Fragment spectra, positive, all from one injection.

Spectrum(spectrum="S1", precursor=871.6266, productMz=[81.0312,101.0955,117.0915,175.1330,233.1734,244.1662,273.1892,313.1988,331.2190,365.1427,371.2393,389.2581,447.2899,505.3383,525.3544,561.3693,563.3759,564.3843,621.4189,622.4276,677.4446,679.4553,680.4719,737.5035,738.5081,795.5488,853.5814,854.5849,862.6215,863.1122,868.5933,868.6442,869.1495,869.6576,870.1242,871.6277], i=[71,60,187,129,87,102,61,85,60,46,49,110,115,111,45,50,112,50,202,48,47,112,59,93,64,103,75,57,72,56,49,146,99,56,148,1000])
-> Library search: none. No formula scored well. Low-mass fragments fit 117.0915 C6H13O2+. tR 9.2 min.

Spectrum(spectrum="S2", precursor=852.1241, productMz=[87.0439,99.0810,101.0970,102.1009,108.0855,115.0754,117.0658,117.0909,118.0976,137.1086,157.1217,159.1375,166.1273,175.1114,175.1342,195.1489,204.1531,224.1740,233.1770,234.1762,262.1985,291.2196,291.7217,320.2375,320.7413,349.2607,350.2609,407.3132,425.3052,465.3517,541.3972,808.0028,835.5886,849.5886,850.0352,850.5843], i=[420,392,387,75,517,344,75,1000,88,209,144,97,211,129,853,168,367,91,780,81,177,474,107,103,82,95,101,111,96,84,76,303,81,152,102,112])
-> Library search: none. No formula scored well. Low-mass fragments fit 118.0976 C4H12N3O+, 117.0658 C4H9N2O2+, 115.0754 C6H11O2+, 99.0810 C6H11O+, 87.0439 C4H7O2+. tR 9.2 min.

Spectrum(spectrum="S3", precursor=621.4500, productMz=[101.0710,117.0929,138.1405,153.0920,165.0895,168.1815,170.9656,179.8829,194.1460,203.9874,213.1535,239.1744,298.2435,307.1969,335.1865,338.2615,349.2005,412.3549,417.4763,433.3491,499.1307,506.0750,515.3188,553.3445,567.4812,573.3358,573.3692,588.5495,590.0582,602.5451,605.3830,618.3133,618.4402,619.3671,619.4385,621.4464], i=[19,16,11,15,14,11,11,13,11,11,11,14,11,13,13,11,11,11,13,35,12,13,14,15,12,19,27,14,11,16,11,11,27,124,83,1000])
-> Tentative composition C38H62NaO5+. Another ion of the same compound would help confirm this. tR 9.2 min.

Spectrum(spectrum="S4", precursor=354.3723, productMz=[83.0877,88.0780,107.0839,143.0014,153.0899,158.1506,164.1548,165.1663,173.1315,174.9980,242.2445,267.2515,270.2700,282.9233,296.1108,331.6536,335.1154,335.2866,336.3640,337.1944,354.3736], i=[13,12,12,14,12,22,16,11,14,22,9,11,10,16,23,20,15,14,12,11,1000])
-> Tentative composition C23H48NO+. This scan alone may not settle the call. tR 9.2 min.

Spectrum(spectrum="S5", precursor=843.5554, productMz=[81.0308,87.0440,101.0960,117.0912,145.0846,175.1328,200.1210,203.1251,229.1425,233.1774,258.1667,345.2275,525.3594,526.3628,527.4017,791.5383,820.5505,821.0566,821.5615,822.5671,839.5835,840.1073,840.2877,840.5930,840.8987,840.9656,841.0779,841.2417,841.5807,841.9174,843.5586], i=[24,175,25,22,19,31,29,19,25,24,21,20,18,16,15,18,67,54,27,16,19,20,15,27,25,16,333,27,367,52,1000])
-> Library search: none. No formula scored well. Low-mass fragments fit 117.0912 C6H13O2+, 87.0440 C4H7O2+. tR 9.2 min.

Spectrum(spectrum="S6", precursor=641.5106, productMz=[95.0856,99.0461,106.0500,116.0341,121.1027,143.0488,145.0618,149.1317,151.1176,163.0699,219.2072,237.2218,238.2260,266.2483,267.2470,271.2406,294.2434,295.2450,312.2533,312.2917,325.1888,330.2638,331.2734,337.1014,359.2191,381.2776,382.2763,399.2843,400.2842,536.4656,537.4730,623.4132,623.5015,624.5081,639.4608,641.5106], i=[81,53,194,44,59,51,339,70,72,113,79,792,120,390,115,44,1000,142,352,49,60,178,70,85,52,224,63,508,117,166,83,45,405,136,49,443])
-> Peaks explained: 623.5015 C36H67N2O6+, 399.2843 C21H39N2O5+, 312.2533 C18H34NO3+, 294.2434 C18H32NO2+, 266.2483 C17H32NO+, 237.2218 C16H29O+. Likely formula C36H68N2O7 ([M+H]+, ion C36H69N2O7+). Class: Carboxylic acids and derivatives. Confidence 0.98. tR 9.2 min.
Candidates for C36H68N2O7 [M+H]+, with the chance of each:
Topostin D (D640), CCCCCCCCCCCCCC(CC(=O)NCC(=O)NC(CO)C(=O)O)OC(=O)CCCCCCCCCCCC(C)C: 0.14
CC(C)CCCCCCCCCCCC(=O)OC(CCCCCCCCCCC(C)C)CC(=O)NCC(=O)NC(CO)C(=O)O: 0.14
NAGlySer 15:0/16:0, CCCCCCCCCCCCCCC(=O)OC(CCCCCCCC)CCCCCCC(=O)NCC(=O)NC(CO)C(=O)O: 0.04
none of these: 0.68

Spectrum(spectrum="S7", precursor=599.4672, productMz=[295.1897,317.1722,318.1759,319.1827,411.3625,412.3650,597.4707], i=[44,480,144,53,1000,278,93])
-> Tentative composition C38H63O5+. This scan alone may not settle the call. Confidence 0.71. tR 9.2 min.

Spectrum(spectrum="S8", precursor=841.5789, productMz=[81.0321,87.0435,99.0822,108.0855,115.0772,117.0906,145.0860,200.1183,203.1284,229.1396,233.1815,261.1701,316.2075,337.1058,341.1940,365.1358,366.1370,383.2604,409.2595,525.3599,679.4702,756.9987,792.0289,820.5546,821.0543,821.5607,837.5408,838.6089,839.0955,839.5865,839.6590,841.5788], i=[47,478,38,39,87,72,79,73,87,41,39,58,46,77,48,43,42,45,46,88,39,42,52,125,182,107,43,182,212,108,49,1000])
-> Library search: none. No formula scored well. Low-mass fragments fit 145.0860 C7H13O3+, 87.0435 C4H7O2+. tR 9.2 min.

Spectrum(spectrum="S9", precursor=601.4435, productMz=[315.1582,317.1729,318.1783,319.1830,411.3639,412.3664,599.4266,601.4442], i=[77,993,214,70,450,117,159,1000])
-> Tentative composition C37H61O6+. This scan alone may not settle the call. Confidence 0.78. tR 9.2 min.

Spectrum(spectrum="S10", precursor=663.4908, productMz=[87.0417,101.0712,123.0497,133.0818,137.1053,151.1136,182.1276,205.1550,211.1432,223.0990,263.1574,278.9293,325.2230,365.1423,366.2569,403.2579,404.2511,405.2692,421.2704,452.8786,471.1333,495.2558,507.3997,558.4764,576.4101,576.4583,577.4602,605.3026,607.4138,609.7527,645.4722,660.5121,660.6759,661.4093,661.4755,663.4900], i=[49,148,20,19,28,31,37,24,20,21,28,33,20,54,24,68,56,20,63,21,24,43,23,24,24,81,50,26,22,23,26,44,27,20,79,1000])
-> Tentative composition C36H68N2NaO7+. This scan alone may not settle the call. tR 9.2 min.

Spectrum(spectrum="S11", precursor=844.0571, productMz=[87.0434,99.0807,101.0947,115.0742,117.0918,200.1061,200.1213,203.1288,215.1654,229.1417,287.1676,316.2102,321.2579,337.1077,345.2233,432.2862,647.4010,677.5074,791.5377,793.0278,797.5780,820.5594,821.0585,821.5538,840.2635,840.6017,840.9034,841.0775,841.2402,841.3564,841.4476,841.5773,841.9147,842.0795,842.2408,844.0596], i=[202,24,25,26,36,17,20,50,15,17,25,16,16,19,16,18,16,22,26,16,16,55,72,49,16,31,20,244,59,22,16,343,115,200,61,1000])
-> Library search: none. No formula scored well. Low-mass fragments fit 117.0918 C6H13O2+, 99.0807 C6H11O+, 87.0434 C4H7O2+. tR 9.2 min.

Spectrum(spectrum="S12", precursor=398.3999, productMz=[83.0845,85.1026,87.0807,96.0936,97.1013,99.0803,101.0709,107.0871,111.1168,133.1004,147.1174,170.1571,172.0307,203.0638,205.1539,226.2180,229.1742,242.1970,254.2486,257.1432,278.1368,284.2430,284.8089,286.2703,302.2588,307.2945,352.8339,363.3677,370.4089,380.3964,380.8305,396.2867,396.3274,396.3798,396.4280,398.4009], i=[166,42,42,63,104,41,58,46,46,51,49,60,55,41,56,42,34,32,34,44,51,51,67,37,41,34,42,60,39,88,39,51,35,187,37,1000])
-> Tentative composition C25H52NO2+. This scan alone may not settle the call. tR 9.2 min.

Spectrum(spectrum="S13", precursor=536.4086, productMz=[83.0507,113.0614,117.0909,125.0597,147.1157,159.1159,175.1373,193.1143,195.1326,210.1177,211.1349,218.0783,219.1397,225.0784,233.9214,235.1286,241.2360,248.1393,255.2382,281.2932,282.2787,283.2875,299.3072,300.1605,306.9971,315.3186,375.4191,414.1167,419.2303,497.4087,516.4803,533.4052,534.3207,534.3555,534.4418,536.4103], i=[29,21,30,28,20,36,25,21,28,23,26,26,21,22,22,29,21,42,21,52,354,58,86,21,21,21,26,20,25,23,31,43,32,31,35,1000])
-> Tentative composition C35H54NO3+. This scan alone may not settle the call. Confidence 0.72. tR 9.2 min.

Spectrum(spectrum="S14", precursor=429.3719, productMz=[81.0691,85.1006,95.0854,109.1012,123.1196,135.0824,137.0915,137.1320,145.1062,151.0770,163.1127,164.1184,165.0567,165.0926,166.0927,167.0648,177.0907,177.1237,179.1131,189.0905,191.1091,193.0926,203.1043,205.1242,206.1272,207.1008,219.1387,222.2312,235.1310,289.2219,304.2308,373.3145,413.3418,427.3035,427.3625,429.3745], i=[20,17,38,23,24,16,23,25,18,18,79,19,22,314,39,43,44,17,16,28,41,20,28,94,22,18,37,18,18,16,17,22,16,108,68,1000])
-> The ion is C29H49O2+. tR 9.2 min.

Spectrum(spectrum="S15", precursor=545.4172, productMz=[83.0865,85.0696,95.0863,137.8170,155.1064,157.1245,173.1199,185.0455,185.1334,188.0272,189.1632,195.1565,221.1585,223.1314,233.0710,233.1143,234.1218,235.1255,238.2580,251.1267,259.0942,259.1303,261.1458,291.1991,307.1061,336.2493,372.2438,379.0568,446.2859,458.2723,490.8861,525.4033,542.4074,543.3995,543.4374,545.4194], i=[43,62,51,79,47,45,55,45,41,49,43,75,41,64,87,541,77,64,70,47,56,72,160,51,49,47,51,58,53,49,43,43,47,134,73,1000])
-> Tentative composition C34H57O5+. This scan alone may not settle the call. tR 9.2 min.

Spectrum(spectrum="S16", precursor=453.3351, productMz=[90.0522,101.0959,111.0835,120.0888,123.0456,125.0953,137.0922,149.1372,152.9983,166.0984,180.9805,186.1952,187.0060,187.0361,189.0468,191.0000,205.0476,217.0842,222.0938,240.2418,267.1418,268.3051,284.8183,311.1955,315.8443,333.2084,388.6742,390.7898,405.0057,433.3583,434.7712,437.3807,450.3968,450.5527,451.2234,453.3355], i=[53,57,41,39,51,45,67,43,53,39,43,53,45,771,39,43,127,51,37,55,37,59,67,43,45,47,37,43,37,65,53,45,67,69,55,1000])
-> Tentative composition C30H45O3+. tR 9.2 min.

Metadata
Sample origin: Homo sapiens
Acquired on: maXis
Sample metadata: material: feces
Data set: Danone fermentation study
